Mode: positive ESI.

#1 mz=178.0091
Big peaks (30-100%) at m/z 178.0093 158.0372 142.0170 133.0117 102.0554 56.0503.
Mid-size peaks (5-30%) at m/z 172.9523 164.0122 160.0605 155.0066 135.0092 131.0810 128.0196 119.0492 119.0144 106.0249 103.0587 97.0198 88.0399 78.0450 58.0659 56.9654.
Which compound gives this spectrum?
No confident formula. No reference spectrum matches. RT 27 s.

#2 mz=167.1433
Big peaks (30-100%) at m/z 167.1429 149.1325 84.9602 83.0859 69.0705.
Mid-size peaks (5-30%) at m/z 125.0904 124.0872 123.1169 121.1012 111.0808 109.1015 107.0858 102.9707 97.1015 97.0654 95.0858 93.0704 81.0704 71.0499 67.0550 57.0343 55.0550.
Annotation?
Ion formula C11H19O+; adduct and structure open. (p = 1.00). RT 231 s.
Fragment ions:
  167.1429 = C11H19O+ precursor
  149.1325 = C11H17+
  123.1169 = C9H15+
  121.1012 = C9H13+
  111.0808 = C7H11O+
  109.1015 = C8H13+
  107.0858 = C8H11+
  97.1015 = C7H13+
  97.0654 = C6H9O+
  95.0858 = C7H11+
  93.0704 = C7H9+
  83.0859 = C6H11+
  81.0704 = C6H9+
  71.0499 = C4H7O+
  69.0705 = C5H9+
  67.0550 = C5H7+
  57.0343 = C3H5O+
  55.0550 = C4H7+

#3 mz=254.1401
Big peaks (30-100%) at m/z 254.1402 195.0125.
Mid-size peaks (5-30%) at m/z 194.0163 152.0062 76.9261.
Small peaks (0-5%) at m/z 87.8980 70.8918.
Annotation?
Ion formula probably C14H16N5+. Another ion of the same compound would help confirm this. RT 437 s.

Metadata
Species: Homo sapiens
MS platform: Q Exactive
Study design: Pilot study of an anti-inflammatory diet in patients with active rheumatoid arthritis. Plasma and fecal samples were collected from each patient at three time points (T1, T2, T3) during the diet. Food items and blanks were also run.
Extract: methanol-water (1:1)
Method: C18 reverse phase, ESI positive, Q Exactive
Material: blood plasma
Treatment: anti-inflammatory diet
Clinical group: rheumatoid arthritis
Time: visit T1
Project: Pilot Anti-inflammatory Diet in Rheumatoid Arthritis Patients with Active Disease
Keywords: rheumatoid arthritis, diet
Accession: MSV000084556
